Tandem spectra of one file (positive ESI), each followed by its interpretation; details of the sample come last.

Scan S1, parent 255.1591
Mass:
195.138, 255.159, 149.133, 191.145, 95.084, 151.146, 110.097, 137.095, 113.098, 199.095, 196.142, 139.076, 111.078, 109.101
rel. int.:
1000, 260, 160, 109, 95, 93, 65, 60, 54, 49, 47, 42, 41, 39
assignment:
C12H19O2+, precursor, -, -, -, -, -, C9H13O+, -, C10H15O4+, -, -, -, -
Interpretation: Tentative composition C14H23O4+. It comes off at 3.3 min.

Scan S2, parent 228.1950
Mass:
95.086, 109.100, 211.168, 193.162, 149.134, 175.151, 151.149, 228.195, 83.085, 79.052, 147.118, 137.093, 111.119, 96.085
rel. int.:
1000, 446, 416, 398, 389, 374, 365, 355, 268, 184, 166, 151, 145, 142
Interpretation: Ion formula C13H26NO2+; adduct and structure open. It comes off at 3.4 min.

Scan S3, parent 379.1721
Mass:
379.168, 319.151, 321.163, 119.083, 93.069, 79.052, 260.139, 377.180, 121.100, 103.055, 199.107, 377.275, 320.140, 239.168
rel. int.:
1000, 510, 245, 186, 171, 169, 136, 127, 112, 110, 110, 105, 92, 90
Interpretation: Tentative composition C18H28NaO7+. It comes off at 3.4 min.

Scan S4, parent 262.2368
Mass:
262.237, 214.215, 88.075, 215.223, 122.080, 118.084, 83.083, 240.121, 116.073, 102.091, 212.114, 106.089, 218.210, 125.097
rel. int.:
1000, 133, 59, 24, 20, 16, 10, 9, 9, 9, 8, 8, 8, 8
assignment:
precursor, C13H28NO+, C4H10NO+, -, C4H12NO3+, -, -, -, -, C5H12NO+, -, -, C12H28NO2+, -
Interpretation: C14H32NO3+; most likely C14H31NO3 as [M+H]+. No structure assigned. It comes off at 3.4 min.
Structure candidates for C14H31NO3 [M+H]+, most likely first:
- N,N-bis(2-hydroxyethyl)decan-1-amine oxide, CCCCCCCCCC[N+]([O-])(CCO)CCO: 35%
- something else: 65%

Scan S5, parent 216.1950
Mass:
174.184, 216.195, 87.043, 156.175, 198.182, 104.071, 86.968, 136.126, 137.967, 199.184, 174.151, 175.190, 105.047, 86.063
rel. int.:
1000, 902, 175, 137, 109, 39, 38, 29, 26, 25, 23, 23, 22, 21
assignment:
C10H24NO+, precursor, C4H7O2+, -, -, -, -, -, -, -, -, -, -, -
Interpretation: C12H26NO2+; most likely C12H25NO2 as [M+H]+. No structure assigned. This scan alone may not settle the call. It comes off at 3.4 min.
Structure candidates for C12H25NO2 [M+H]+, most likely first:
- CC(=O)NCCCCCCCCCCO (in silico): 13%
- CCCCCCCCN(CCO)C(C)=O (in silico): 4%
- something else: 83%

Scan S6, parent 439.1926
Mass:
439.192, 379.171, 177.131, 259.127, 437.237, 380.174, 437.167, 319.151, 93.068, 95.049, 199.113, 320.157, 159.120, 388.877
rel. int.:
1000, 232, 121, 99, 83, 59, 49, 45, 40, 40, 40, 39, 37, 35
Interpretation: Tentative composition C23H29F2O6+. It comes off at 3.4 min.

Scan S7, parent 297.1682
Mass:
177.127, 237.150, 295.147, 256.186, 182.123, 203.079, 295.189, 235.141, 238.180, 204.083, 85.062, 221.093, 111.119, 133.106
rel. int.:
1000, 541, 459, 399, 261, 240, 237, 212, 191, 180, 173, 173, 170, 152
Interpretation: Tentative composition C16H25O5+. This scan alone may not settle the call. Much of the strong signal is not assigned to this ion. It comes off at 3.4 min.

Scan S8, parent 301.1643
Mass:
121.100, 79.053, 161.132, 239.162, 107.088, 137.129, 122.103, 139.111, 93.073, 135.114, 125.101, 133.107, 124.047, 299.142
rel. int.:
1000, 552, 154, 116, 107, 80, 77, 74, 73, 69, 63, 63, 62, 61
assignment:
C9H13+, -, C12H17+, C14H23O3+, -, -, -, C9H15O+, -, -, -, -, -, -
Interpretation: Tentative composition C15H25O6+. It comes off at 3.4 min.
Structure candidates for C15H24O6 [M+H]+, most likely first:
- methyl (E)-6,8-diacetyloxy-2-methylnon-2-enoate, COC(=O)C(C)=CCCC(CC(C)OC(C)=O)OC(C)=O: 12%
- [2,3-bis(acetyloxymethyl)cyclohexyl]methyl acetate, CC(=O)OCC1CCCC(COC(C)=O)C1COC(C)=O: 6%
- [3,5-bis(acetyloxymethyl)cyclohexyl]methyl acetate, CC(=O)OCC1CC(COC(C)=O)CC(COC(C)=O)C1: 3%
- something else: 79%

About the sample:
Sample origin: Homo sapiens
Instrument: maXis
Preparation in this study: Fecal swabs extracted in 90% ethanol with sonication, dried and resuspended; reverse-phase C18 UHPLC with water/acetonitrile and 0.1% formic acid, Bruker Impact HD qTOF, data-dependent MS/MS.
Material: feces (swab extract)
Extract: 90% ethanol
Project: AMG 500 09202016
